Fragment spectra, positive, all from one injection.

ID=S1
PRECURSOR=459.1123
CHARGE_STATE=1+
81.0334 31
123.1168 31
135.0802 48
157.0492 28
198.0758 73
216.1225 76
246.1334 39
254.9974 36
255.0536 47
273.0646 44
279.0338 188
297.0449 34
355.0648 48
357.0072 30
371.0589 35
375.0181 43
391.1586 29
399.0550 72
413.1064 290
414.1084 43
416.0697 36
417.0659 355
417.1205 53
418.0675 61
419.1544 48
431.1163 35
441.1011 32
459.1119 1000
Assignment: Losses from the precursor: C3H6 to 417.0659, CH2O2 to 413.1064. Low-mass fragments fit 157.0492 C7H9O4+, 135.0802 C9H11O+, 123.1168 C9H15+, 81.0334 C5H5O+. tR 2.9 min.

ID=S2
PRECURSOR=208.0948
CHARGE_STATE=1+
67.0542 72 <C5H7+>
79.0541 174 <C6H7+>
81.0697 140 <C6H9+>
93.0697 250 <C7H9+>
95.0853 246 <C7H11+>
105.0697 64 <C8H9+>
107.0853 132 <C8H11+>
108.0442 75 <C6H6NO+>
111.0437 72 <C6H7O2+>
119.0853 66 <C9H11+>
120.0805 692 <C8H10N+>
121.0646 76 <C8H9O+>
121.1009 1000
123.0801 235 <C8H11O+>
124.0731 86
125.0594 114 <C7H9O2+>
131.0853 141 <C10H11+>
133.1008 63 <C10H13+>
149.0957 419 <C10H13O+>
151.0386 169 <C8H7O3+>
161.0595 83 <C10H9O2+>
162.0907 137 <C10H12NO+>
166.0858 288 <C9H12NO2+>
167.0699 142 <C9H11O3+>
167.1062 787
191.0697 134 <C11H11O3+>
191.1054 80
191.1426 65
Assignment: Best ion formula, uncertain: C11H14NO3+. Confidence 0.85. tR 2.9 min.

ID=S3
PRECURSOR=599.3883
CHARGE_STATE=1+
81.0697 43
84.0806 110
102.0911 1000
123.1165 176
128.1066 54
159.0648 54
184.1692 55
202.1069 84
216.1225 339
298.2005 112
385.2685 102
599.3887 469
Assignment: Candidate ion formulas, none certain: C31H55N2O9+ (95% of fragment height). Assuming C31H55N2O9+: main product ions: 385.2685 C20H37N2O5+, 298.2005 C16H28NO4+, 216.1225 C10H18NO4+, 202.1069 C9H16NO4+, 184.1692 C11H22NO+, 159.0648 C7H11O4+, 128.1066 C7H14NO+, 123.1165 C9H15+, 102.0911 C5H12NO+, 84.0806 C5H10N+, 81.0697 C6H9+. tR 2.9 min.

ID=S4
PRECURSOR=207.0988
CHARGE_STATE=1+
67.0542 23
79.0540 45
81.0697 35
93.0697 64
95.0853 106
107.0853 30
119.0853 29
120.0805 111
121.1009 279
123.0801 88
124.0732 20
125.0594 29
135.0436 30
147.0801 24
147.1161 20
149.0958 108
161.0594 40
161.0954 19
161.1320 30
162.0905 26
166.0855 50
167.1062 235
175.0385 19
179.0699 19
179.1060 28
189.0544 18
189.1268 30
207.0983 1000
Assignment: Low-mass fragments fit 162.0905 C10H12NO+, 125.0594 C7H9O2+, 123.0801 C8H11O+, 107.0853 C8H11+, 95.0853 C7H11+, 93.0697 C7H9+, 81.0697 C6H9+, 79.0540 C6H7+, 67.0542 C5H7+. tR 2.9 min.

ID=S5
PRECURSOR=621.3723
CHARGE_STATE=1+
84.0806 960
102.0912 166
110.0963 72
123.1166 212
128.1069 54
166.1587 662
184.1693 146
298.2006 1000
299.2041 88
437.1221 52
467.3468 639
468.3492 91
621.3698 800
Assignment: Low-mass fragments fit 166.1587 C11H20N+, 128.1069 C7H14NO+, 123.1166 C9H15+, 110.0963 C7H12N+, 102.0912 C5H12NO+, 84.0806 C5H10N+. Possible markers: 84.0806 (lysine or pipecolate immonium). tR 3.0 min.

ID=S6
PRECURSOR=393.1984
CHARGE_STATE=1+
122.0209 6 <C4H5NNaO2+>
149.0230 20 <C8H5O3+>
150.0264 10
163.0838 9 <C7H12N2NaO+>
183.0743 6 <C6H12N2NaO3+>
207.1350 101 <C11H20NaO2+>
208.1384 6
251.1245 27 <C12H20NaO4+>
304.1510 73 <C15H23NNaO4+>
305.1531 6
322.1613 62 <C15H25NNaO5+>
323.1643 6
349.1717 13 <C16H26N2NaO5+>
363.1877 12 <C17H28N2NaO5+>
375.1876 7 <C18H28N2NaO5+>
393.1984 1000 <C18H30N2NaO6+ (precursor)>
Assignment: Best ion formula, uncertain: C18H30N2NaO6+. Confidence 0.82. tR 3.0 min.

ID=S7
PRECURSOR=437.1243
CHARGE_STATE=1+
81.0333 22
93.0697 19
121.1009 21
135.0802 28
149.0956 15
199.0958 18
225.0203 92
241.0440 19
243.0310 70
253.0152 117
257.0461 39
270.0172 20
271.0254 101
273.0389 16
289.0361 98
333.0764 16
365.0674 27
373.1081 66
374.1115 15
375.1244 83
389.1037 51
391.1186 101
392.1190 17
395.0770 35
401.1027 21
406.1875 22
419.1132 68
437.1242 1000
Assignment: Losses from the precursor: H2O to 419.1132, C3H6 to 395.0770, CH2O2 to 391.1186, CH2O2 + H2O to 373.1081. Low-mass fragments fit 149.0956 C10H13O+, 135.0802 C9H11O+, 93.0697 C7H9+, 81.0333 C5H5O+. Candidate ion formulas, none certain: C25H17N4O4+ (94% of fragment height). tR 3.0 min.

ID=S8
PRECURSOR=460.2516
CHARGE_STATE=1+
81.0697 121 <C6H9+>
84.0806 96 <C5H10N+>
89.0595 75 <C4H9O2+>
99.0438 63 <C5H7O2+>
101.0231 61 <C4H5O3+>
102.0911 89 <C5H12NO+>
115.0388 73 <C5H7O3+>
123.1166 390 <C9H15+>
133.0857 43 <C6H13O3+>
145.0493 72 <C6H9O4+>
159.0648 199 <C7H11O4+>
176.0913 43 <C7H14NO4+>
189.0753 95 <C8H13O5+>
216.1226 1000 <C10H18NO4+>
217.1260 69
246.1331 630 <C11H20NO5+>
247.1366 47
391.1588 50
414.1089 104
419.1396 51
437.1478 42
460.2529 701 <C22H38NO9+ (precursor)>
Assignment: Likely formula C22H37NO9 ([M+H]+, ion C22H38NO9+). Confidence 0.83. tR 3.0 min.
Possible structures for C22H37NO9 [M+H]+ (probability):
- 0.20 COC(=O)CCC(=O)OC1CC(C)(C)N(CCOC(=O)CCC(=O)OCCO)C(C)(C)C1 (in silico)
- 0.80 not listed

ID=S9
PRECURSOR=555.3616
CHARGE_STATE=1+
58.0653 528 <C3H8N+>
81.0697 60 <C6H9+>
84.0806 620 <C5H10N+>
102.0913 39 <C5H12NO+>
110.0961 43 <C7H12N+>
115.0386 55 <C5H7O3+>
123.1165 311 <C9H15+>
140.1430 293 <C9H18N+>
159.0646 111 <C7H11O4+>
166.1586 271 <C11H20N+>
202.1068 69 <C9H16NO4+>
216.1225 615 <C10H18NO4+>
217.1255 29
242.1380 37 <C12H20NO4+>
258.1698 34 <C13H24NO4+>
298.2005 687 <C16H28NO4+>
299.2035 51
341.2418 85 <C18H33N2O4+>
416.2266 36 <C20H34NO8+>
423.3205 249 <C24H43N2O4+>
424.3267 33
555.3622 1000 <C29H51N2O8+ (precursor)>
Assignment: Likely formula C29H50N2O8 ([M+H]+, ion C29H51N2O8+). Confidence 0.90. tR 3.0 min.

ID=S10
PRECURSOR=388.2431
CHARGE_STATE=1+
69.0698 361 <C5H9+>
81.0334 222 <C5H5O+>
95.0854 175 <C7H11+>
97.1011 175 <C7H13+>
111.0439 186 <C6H7O2+>
113.0958 260 <C7H13O+>
115.0864 153 <C5H11N2O+>
123.0801 315 <C8H11O+>
127.0385 156 <C6H7O3+>
140.0705 194 <C7H10NO2+>
141.0655 191 <C6H9N2O2+>
141.0907 441 <C8H13O2+>
142.0859 398 <C7H12NO2+>
153.0905 619 <C9H13O2+>
161.0918 228 <C6H13N2O3+>
165.1271 238 <C11H17O+>
181.0854 187 <C10H13O3+>
199.0961 211 <C10H15O4+>
205.0813 186 <C7H13N2O5+>
227.0585 324
238.1432 1000 <C13H20NO3+>
257.1124 159 <C11H17N2O5+>
264.1590 316 <C15H22NO3+>
273.0642 196
282.1694 811 <C15H24NO4+>
335.1959 278 <C18H27N2O4+>
353.2058 258 <C18H29N2O5+>
371.2164 233 <C18H31N2O6+>
Assignment: Best ion formula, uncertain: C18H34N3O6+. A better scan would help confirm this. Confidence 0.88. tR 3.0 min.

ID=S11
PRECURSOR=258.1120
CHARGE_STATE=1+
105.0697 723 <C8H9+>
106.0730 36
128.0303 67
135.0801 30 <C9H11O+>
137.0356 331
146.0409 44
151.0736 45
155.0335 44
163.0745 109 <C10H11O2+>
179.0699 42 <C10H11O3+>
181.0852 55 <C10H13O3+>
183.0489 38
195.0668 58
197.0461 48
197.0803 61
200.0588 139
204.0722 78
208.0564 45
209.0642 489
212.1065 295 <C14H14NO+>
217.0633 31
218.0693 71
231.0647 30
237.0427 65
240.1013 655 <C15H14NO2+>
241.1050 60
255.0533 86
258.1118 1000 <C15H16NO3+ (precursor)>
Assignment: Likely formula C15H15NO3 ([M+H]+, ion C15H16NO3+). Confidence 0.87. tR 3.0 min.

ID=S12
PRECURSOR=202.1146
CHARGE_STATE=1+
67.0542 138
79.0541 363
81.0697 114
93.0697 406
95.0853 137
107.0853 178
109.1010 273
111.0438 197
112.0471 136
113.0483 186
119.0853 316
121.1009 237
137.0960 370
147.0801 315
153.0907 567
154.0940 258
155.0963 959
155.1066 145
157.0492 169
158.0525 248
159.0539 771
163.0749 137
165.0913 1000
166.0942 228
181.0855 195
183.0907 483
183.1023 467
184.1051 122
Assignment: Likely formula C10H16O4 ([M+H]+, ion C10H17O4+). What was isolated is the M+1 isotope of that ion. Confidence 0.85. tR 3.0 min.

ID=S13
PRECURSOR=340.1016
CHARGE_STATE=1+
81.0334 129 <C5H5O+>
107.0854 100 <C8H11+>
111.0438 302 <C6H7O2+>
125.0571 193
135.0802 106 <C9H11O+>
153.0906 1000 <C9H13O2+>
154.0941 147
157.0491 131 <C7H9O4+>
181.0853 231 <C10H13O3+>
197.0796 103 <C10H13O4+>
199.0960 371 <C10H15O4+>
217.0803 153
219.0645 291 <C12H11O4+>
221.0437 151 <C11H9O5+>
225.1458 147
229.0160 94
249.1064 211
257.0116 145
263.0545 744 <C13H11O6+>
269.1354 144
279.1163 173
298.0390 92
299.0836 87
305.0648 655 <C15H13O7+>
316.0217 86
316.0518 325
317.0558 120
323.0752 264 <C15H15O8+>
Assignment: Best ion formula, uncertain: C15H18NO8+. Confidence 0.86. tR 3.0 min.

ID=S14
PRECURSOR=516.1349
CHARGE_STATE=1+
81.0334 667 <C5H5O+>
95.0125 59 <C5H3O2+>
109.0282 925 <C6H5O2+>
127.0387 605 <C6H7O3+>
137.0231 492 <C7H5O3+>
155.0335 1000 <C7H7O4+>
173.0441 152 <C7H9O5+>
201.0388 59 <C8H9O6+>
309.0596 46 <C14H13O8+>
327.0703 135 <C14H15O9+>
Assignment: Likely formula C21H22O14 ([M+NH4]+, ion C21H26NO14+). Confidence 0.85. tR 3.0 min.

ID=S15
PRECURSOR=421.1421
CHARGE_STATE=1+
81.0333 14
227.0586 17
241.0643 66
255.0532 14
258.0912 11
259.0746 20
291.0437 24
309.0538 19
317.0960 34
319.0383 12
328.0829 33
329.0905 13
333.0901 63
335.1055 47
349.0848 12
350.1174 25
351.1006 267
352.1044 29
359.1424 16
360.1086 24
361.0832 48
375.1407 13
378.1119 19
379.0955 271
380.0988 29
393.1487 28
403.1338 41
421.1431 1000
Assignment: Losses from the precursor: C3H6 to 379.0955. Candidate ion formulas, none certain: C28H21O4+ (64% of fragment height). Assuming C28H21O4+: peaks explained: 393.1487 C27H21O3+, 379.0955 C25H15O4+, 359.1424 C27H19O+, 351.1006 C24H15O3+, 349.0848 C24H13O3+, 335.1055 C24H15O2+, 333.0901 C24H13O2+, 317.0960 C24H13O+, 259.0746 C18H11O2+, 81.0333 C5H5O+. tR 3.1 min.

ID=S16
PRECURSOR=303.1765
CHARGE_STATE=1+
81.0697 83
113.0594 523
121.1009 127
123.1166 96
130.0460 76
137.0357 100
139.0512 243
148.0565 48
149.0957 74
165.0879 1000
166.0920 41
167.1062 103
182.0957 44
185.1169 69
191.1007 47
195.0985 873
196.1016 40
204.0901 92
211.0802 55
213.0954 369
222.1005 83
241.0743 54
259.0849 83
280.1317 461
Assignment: Best ion formula, uncertain: C11H23N6O4+. A better scan would help confirm this. tR 3.1 min.

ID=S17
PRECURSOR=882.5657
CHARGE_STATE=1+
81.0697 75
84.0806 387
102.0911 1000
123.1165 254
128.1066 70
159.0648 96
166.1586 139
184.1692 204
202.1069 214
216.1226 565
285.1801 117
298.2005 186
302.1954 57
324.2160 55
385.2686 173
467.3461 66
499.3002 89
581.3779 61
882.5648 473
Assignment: Low-mass fragments fit 166.1586 C11H20N+, 159.0648 C7H11O4+, 128.1066 C7H14NO+, 123.1165 C9H15+, 102.0911 C5H12NO+, 84.0806 C5H10N+, 81.0697 C6H9+. Possible markers: 84.0806 (lysine or pipecolate immonium). tR 3.1 min.

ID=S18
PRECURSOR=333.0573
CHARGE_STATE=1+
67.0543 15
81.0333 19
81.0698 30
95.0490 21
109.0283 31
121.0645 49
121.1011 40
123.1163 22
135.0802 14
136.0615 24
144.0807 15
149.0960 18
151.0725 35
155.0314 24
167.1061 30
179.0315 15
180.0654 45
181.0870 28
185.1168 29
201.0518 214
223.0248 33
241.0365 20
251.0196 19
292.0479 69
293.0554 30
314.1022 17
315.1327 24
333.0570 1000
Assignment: Best ion formula, uncertain: C14H14NaO8+. tR 3.1 min.

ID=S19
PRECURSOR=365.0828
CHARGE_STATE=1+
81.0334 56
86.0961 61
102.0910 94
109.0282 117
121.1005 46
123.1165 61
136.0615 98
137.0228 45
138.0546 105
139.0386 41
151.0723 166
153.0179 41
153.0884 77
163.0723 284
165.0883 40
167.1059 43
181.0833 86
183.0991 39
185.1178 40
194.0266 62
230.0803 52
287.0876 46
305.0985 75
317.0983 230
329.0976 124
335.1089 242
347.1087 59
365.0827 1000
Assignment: Low-mass fragments fit 139.0386 C7H7O3+, 138.0546 C7H8NO2+, 136.0615 C5H6N5+, 123.1165 C9H15+, 109.0282 C6H5O2+, 102.0910 C5H12NO+, 86.0961 C5H12N+, 81.0334 C5H5O+. Possible markers: 136.0615 (protonated adenine), 86.0961 (leucine or isoleucine immonium). tR 3.1 min.

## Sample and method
Source: Alternaria
Mass spectrometer: Q Exactive
Run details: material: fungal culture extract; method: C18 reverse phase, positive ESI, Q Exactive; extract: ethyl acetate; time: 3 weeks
Project: Chemical and Genetic Fungal Diversity
